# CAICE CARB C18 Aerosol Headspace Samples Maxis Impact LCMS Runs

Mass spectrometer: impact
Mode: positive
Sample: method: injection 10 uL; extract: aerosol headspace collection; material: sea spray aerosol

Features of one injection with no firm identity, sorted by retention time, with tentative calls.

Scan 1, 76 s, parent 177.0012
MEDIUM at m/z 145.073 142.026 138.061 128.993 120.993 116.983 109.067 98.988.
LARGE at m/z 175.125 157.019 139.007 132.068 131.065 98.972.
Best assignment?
No confident match or formula.

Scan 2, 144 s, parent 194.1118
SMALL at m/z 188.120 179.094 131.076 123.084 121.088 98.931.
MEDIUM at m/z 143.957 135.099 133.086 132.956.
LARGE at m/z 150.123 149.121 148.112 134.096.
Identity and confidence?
Unknown.

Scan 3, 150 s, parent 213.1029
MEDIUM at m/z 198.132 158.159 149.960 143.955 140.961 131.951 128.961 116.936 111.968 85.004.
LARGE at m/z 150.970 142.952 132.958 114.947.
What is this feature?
Unknown.

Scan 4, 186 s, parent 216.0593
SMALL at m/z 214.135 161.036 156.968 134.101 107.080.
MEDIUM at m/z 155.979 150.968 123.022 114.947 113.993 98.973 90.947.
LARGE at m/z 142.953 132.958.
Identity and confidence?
No confident match or formula.

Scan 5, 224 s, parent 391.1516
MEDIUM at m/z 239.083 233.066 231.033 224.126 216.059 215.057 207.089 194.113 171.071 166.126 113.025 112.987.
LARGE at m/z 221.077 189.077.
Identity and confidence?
Ranked ion formulas (unconfirmed): C16H27N2O7S+ 0.10.

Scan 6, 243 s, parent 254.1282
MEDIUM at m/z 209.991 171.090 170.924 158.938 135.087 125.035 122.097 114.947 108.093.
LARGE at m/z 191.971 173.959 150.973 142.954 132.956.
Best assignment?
Unassigned.

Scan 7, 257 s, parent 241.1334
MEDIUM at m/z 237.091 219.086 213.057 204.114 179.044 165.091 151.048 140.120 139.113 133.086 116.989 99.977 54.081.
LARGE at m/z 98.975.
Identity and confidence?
No annotation.

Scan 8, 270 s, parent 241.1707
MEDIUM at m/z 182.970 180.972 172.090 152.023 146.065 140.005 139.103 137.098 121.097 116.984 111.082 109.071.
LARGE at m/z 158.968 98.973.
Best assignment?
Not annotated.
